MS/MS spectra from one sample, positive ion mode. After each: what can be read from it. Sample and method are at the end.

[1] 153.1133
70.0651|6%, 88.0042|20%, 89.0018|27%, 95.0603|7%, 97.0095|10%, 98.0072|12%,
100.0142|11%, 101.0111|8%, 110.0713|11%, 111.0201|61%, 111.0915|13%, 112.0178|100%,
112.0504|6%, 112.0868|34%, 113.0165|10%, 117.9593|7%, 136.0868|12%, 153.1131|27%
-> The ion is C7H13N4+. A better scan would help confirm this. Some main peaks are unassigned, so the spectrum may be mixed. RT 10.5 min.

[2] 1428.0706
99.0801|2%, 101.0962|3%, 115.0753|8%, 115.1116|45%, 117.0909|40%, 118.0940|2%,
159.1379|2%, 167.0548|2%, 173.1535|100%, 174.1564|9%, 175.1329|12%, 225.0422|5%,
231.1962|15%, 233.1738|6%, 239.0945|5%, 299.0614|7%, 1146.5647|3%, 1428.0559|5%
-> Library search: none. No formula scored well. Small ions: 173.1535 C10H21O2+, 117.0909 C6H13O2+, 115.1116 C7H15O+, 115.0753 C6H11O2+. RT 10.5 min.

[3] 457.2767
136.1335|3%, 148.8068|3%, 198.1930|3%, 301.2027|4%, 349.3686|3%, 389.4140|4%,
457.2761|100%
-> The ion is C22H42NaO8+. Another ion of the same compound would help confirm this. RT 10.5 min.

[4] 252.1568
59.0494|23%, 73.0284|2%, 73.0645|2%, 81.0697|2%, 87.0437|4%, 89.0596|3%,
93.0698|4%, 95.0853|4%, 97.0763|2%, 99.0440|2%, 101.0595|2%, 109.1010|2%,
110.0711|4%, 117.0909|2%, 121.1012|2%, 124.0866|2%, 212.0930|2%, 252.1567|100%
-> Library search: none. No formula scored well. Small ions: 117.0909 C6H13O2+, 109.1010 C8H13+, 101.0595 C5H9O2+, 99.0440 C5H7O2+, 95.0853 C7H11+, 89.0596 C4H9O2+, 87.0437 C4H7O2+, 81.0697 C6H9+, 73.0645 C4H9O+, 73.0284 C3H5O2+, 59.0494 C3H7O+. RT 10.6 min.

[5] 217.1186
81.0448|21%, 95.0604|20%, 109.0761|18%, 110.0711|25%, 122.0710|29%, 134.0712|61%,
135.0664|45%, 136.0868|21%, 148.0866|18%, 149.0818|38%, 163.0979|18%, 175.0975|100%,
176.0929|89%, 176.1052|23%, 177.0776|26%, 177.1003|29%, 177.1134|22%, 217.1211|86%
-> Tentative composition C10H13N6+. RT 10.6 min.
Annotated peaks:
81.0448: C4H5N2+
95.0604: C5H7N2+
109.0761: C6H9N2+
110.0711: C5H8N3+
122.0710: C6H8N3+ (C4H5N3 lost)
134.0712: C7H8N3+ (C3H5N3 lost)
135.0664: C6H7N4+ (C4H6N2 lost)
136.0868: C7H10N3+ (C3H3N3 lost)
148.0866: C8H10N3+ (C2H3N3 lost)
149.0818: C7H9N4+ (C3H4N2 lost)
163.0979: C8H11N4+ (C2H2N2 lost)
175.0975: C9H11N4+ (CH2N2 lost)
176.0929: C8H10N5+ (C2H3N lost)
176.1052: C9H12N4+•
177.1003: C8H11N5+•
217.1211: C10H13N6+ precursor

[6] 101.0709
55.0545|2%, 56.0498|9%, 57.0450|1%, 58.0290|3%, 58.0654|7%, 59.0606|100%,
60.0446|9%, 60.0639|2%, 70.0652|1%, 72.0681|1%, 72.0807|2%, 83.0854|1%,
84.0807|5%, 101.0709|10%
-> Likely formula C4H8N2O ([M+H]+, ion C4H9N2O+). RT 10.6 min.
Annotated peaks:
56.0498: C3H6N+ (CH3NO lost)
58.0654: C3H8N+ (HNCO lost)
59.0606: C2H7N2+ (C2H2O lost)
60.0446: C2H6NO+ (C2H3N lost)
101.0709: C4H9N2O+ precursor

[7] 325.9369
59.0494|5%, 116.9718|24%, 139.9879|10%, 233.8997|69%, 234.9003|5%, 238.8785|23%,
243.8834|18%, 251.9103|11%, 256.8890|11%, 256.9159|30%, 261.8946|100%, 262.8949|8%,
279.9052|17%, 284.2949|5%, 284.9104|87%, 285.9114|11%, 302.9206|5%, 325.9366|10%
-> Reads as inorganic or metal-containing ion. RT 10.6 min.

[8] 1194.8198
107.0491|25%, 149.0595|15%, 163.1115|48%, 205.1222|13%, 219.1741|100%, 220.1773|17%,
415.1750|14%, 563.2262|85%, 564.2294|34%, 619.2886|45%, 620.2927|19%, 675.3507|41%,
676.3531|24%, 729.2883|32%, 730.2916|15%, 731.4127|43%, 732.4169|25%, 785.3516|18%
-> [M+NH4]+ of C73H108O12, probably Antioxidant 1010, CC(C)(C)c1cc(CCC(=O)OCC(COC(=O)CCc2cc(C(C)(C)C)c(O)c(C(C)(C)C)c2)(COC(=O)CCc2cc(C(C)(C)C)c(O)c(C(C)(C)C)c2)COC(=O)CCc2cc(C(C)(C)C)c(O)c(C(C)(C)C)c2)cc(C(C)(C)C)c1O. RT 10.6 min.
Annotated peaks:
107.0491: C7H7O+ hydroxybenzyl
149.0595: C9H9O2+
163.1115: C11H15O+
205.1222: C13H17O2+
219.1741: C15H23O+ (*Cc1cc(C(C)(C)C)c(O)c(C(C)(C)C)c1)
415.1750: C23H27O7+
675.3507: C40H51O9+
729.2883: C41H45O12+
731.4127: C44H59O9+
785.3516: C45H53O12+
Candidates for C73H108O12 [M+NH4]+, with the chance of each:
Antioxidant 1010, CC(C)(C)c1cc(CCC(=O)OCC(COC(=O)CCc2cc(C(C)(C)C)c(O)c(C(C)(C)C)c2)(COC(=O)CCc2cc(C(C)(C)C)c(O)c(C(C)(C)C)c2)COC(=O)CCc2cc(C(C)(C)C)c(O)c(C(C)(C)C)c2)cc(C(C)(C)C)c1O: 82%
none of these: 18%

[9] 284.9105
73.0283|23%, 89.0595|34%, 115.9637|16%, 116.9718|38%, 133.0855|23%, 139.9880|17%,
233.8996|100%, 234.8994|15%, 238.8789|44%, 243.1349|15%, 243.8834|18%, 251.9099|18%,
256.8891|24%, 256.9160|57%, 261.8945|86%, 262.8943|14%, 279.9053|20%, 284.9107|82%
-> Reads as inorganic or metal-containing ion. RT 10.7 min.

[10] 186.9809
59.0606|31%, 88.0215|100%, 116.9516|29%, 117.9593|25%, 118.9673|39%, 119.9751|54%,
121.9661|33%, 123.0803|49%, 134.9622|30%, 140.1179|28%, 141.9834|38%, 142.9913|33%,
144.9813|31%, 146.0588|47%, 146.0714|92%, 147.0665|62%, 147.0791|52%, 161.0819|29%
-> Reads as inorganic or metal-containing ion. A better scan would help confirm this. RT 10.7 min.

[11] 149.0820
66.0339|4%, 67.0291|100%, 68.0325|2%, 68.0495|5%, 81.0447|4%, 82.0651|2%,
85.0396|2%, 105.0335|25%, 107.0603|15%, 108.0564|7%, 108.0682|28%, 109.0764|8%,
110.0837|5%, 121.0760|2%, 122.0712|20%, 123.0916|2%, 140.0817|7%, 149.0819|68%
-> Likely formula C7H8N4 ([M+H]+, ion C7H9N4+). RT 10.7 min.
Annotated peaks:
67.0291: C3H3N2+ (C4H6N2 lost)
68.0495: C4H6N+ (C3H3N3 lost)
107.0603: C6H7N2+ (CH2N2 lost)
108.0564: C5H6N3+ (C2H3N lost)
108.0682: C6H8N2+•
109.0764: C6H9N2+ (CN2 lost)
122.0712: C6H8N3+ (HCN lost)
149.0819: C7H9N4+ precursor
Candidates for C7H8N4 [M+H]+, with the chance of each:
(4,6-Dimethylpyrimidin-2-yl)cyanamide, Cc1cc(C)nc(NC#N)n1: 9%
(2,6-dimethylpyrimidin-4-yl)cyanamide, Cc1cc(NC#N)nc(C)n1: 9%
5,7-dimethyl-[1,2,4]triazolo[1,5-a]pyrimidine, Cc1cc(C)n2ncnc2n1: 6%
none of these: 76%

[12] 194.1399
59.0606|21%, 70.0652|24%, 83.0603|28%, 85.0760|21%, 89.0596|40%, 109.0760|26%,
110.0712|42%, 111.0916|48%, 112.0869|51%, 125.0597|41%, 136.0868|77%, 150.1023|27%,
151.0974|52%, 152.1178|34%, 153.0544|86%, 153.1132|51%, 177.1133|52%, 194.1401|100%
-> Tentative composition C9H16N5+. RT 10.7 min.
Annotated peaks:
59.0606: C2H7N2+
70.0652: C4H8N+
83.0603: C4H7N2+
85.0760: C4H9N2+
109.0760: C6H9N2+ (C3H7N3 lost)
110.0712: C5H8N3+ (C4H8N2 lost)
111.0916: C6H11N2+ (C3H5N3 lost)
112.0869: C5H10N3+ (C4H6N2 lost)
136.0868: C7H10N3+ (C2H6N2 lost)
150.1023: C8H12N3+ (CH4N2 lost)
151.0974: C7H11N4+ (C2H5N lost)
152.1178: C8H14N3+ (CH2N2 lost)
153.1132: C7H13N4+ (C2H3N lost)
194.1401: C9H16N5+ precursor

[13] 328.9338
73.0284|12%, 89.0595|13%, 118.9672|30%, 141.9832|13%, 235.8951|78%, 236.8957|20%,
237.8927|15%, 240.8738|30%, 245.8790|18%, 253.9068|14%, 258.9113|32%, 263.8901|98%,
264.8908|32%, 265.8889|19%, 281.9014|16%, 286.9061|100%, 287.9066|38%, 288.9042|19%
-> Reads as inorganic or metal-containing ion. RT 10.7 min.

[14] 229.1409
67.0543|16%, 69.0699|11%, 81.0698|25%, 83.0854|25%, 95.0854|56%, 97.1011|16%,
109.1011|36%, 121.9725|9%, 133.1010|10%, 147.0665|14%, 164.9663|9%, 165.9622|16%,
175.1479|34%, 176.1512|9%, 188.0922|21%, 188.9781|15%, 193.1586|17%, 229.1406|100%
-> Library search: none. No formula scored well. RT 10.7 min.

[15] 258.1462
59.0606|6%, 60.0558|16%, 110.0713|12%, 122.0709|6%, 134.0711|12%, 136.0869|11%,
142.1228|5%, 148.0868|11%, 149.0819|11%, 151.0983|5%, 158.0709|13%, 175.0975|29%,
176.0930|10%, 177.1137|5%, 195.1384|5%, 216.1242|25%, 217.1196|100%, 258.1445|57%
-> Tentative composition C12H16N7+. Another ion of the same compound would help confirm this. RT 10.7 min.
Annotated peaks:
59.0606: C2H7N2+
110.0713: C5H8N3+
122.0709: C6H8N3+
134.0711: C7H8N3+
136.0869: C7H10N3+
148.0868: C8H10N3+
149.0819: C7H9N4+
151.0983: C7H11N4+
158.0709: C9H8N3+
175.0975: C9H11N4+ (C3H5N3 lost)
176.0930: C8H10N5+ (C4H6N2 lost)
216.1242: C11H14N5+ (CH2N2 lost)
217.1196: C10H13N6+ (C2H3N lost)
258.1445: C12H16N7+ precursor

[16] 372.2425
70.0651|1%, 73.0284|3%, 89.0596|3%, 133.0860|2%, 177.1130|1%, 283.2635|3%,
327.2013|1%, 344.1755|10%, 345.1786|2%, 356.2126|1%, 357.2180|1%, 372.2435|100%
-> Tentative composition C25H30N3+. RT 10.7 min.

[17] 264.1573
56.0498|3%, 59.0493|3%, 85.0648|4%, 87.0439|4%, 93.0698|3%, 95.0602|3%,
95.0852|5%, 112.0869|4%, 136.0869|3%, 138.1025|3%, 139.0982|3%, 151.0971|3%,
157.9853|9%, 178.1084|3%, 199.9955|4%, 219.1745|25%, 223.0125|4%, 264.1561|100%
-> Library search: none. No formula scored well. Small ions: 112.0869 C5H10N3+, 95.0852 C7H11+, 93.0698 C7H9+, 87.0439 C4H7O2+, 85.0648 C5H9O+, 59.0493 C3H7O+, 56.0498 C3H6N+. RT 10.8 min.

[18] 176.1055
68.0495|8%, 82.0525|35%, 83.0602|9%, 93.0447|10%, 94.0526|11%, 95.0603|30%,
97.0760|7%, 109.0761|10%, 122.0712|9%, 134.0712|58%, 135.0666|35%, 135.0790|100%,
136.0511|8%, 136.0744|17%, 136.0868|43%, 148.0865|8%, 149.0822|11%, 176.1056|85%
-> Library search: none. No formula scored well. Small ions: 149.0822 C7H9N4+, 148.0865 C8H10N3+, 136.0868 C7H10N3+, 135.0666 C6H7N4+, 134.0712 C7H8N3+, 122.0712 C6H8N3+, 109.0761 C6H9N2+, 68.0495 C4H6N+. RT 10.8 min.

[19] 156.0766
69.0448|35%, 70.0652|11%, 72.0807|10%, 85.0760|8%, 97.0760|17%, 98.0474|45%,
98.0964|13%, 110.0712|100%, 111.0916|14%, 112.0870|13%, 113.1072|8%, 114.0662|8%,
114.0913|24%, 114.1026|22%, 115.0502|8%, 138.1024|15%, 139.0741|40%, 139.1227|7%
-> [M+H]+ of C6H9N3O2, probably histidine, NC(Cc1c[nH]cn1)C(=O)O. RT 10.8 min.
Annotated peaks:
69.0448: C3H5N2+ (C3H5NO2 lost)
70.0652: C4H8N+ (C2H2N2O2 lost)
72.0807: C4H10N+ (C2N2O2 lost)
85.0760: C4H9N2+ (C2HNO2 lost)
97.0760: C5H9N2+ (CHNO2 lost)
110.0712: C5H8N3+ histidine immonium
112.0870: C5H10N3+ (CO2 lost)
114.0662: C4H8N3O+ (C2H2O lost)
115.0502: C4H7N2O2+ (C2H3N lost)
139.0741: C6H9N3O+•
Candidates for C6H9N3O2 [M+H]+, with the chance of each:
histidine, NC(Cc1c[nH]cn1)C(=O)O: 76%
none of these: 24%

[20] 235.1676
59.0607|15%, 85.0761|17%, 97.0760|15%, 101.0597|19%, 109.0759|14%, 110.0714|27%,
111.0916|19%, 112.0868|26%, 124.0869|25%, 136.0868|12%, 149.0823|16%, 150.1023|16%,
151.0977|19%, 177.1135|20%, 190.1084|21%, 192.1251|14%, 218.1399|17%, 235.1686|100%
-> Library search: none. No formula scored well. Neutral losses: NH3 to 218.1399. Small ions: 151.0977 C7H11N4+, 150.1023 C8H12N3+, 149.0823 C7H9N4+, 136.0868 C7H10N3+, 124.0869 C6H10N3+, 112.0868 C5H10N3+, 110.0714 C5H8N3+, 101.0597 C5H9O2+, 85.0761 C4H9N2+, 59.0607 C2H7N2+. Possible markers: 110.0714 (histidine immonium). RT 10.8 min.

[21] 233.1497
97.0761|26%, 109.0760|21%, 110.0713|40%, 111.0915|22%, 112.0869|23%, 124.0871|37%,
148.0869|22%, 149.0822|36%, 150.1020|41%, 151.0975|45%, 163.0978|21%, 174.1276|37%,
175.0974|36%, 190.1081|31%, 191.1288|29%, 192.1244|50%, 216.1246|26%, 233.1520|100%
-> Tentative composition C11H17N6+. The call may need more than this one scan. RT 10.8 min.
Annotated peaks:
97.0761: C5H9N2+
109.0760: C6H9N2+
110.0713: C5H8N3+
111.0915: C6H11N2+
112.0869: C5H10N3+
124.0871: C6H10N3+
148.0869: C8H10N3+ (C3H7N3 lost)
149.0822: C7H9N4+ (C4H8N2 lost)
150.1020: C8H12N3+ (C3H5N3 lost)
151.0975: C7H11N4+ (C4H6N2 lost)
163.0978: C8H11N4+ (C3H6N2 lost)
175.0974: C9H11N4+ (C2H6N2 lost)
190.1081: C9H12N5+ (C2H5N lost)
191.1288: C10H15N4+ (CH2N2 lost)
192.1244: C9H14N5+ (C2H3N lost)
216.1246: C11H14N5+ (NH3 lost)
233.1520: C11H17N6+ precursor

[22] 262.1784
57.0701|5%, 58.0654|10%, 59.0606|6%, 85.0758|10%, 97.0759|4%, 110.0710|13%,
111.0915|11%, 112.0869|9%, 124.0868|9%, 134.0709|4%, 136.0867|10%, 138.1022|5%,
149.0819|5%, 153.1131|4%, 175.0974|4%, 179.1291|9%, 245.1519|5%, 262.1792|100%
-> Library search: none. No formula scored well. Neutral losses: NH3 to 245.1519. Small ions: 153.1131 C7H13N4+, 149.0819 C7H9N4+, 112.0869 C5H10N3+, 111.0915 C6H11N2+, 97.0759 C5H9N2+, 85.0758 C4H9N2+, 59.0606 C2H7N2+, 58.0654 C3H8N+, 57.0701 C4H9+. RT 10.9 min.

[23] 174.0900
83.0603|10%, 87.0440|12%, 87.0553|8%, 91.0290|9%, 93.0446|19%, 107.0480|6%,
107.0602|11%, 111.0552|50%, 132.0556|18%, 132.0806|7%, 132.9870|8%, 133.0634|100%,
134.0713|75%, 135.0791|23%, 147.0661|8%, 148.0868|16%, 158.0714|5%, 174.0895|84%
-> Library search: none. No formula scored well. Small ions: 158.0714 C9H8N3+, 147.0661 C7H7N4+, 134.0713 C7H8N3+, 132.0806 C9H10N+, 132.0556 C7H6N3+, 107.0602 C6H7N2+. RT 10.9 min.

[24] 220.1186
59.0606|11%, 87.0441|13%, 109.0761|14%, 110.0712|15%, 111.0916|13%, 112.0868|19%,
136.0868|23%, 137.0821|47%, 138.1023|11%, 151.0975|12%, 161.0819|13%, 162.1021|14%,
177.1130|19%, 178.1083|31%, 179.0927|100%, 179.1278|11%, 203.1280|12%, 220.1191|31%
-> Tentative composition C10H14N5O+. RT 10.9 min.
Annotated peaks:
59.0606: C2H7N2+
109.0761: C6H9N2+
110.0712: C5H8N3+
111.0916: C6H11N2+
112.0868: C5H10N3+
136.0868: C7H10N3+ (C3H4N2O lost)
137.0821: C6H9N4+ (C4H5NO lost)
138.1023: C7H12N3+ (C3H2N2O lost)
151.0975: C7H11N4+ (C3H3NO lost)
161.0819: C8H9N4+ (C2H5NO lost)
162.1021: C9H12N3+ (CH2N2O lost)
178.1083: C8H12N5+ (C2H2O lost)
179.0927: C8H11N4O+ (C2H3N lost)
220.1191: C10H14N5O+ precursor

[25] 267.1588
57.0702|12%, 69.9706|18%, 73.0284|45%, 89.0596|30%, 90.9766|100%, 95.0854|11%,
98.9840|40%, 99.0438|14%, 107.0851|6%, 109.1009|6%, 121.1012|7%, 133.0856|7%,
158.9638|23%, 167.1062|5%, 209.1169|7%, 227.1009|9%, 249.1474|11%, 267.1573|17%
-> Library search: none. No formula scored well. Neutral losses: H2O to 249.1474. Small ions: 133.0856 C6H13O3+, 121.1012 C9H13+, 109.1009 C8H13+, 107.0851 C8H11+, 99.0438 C5H7O2+, 95.0854 C7H11+, 89.0596 C4H9O2+, 73.0284 C3H5O2+, 57.0702 C4H9+. Possible markers: 89.0596 (polyethylene glycol unit). RT 10.9 min.

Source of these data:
Source given for the study: built environment
MS platform: Q Exactive
Study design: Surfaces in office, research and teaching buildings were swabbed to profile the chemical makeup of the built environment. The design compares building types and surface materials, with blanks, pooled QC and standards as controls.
This injection: material: metal surface swab; setting: research building; surface location: building_door_handle; extract: 50% ethanol; method: C18 positive ESI Q Exactive Plus
Data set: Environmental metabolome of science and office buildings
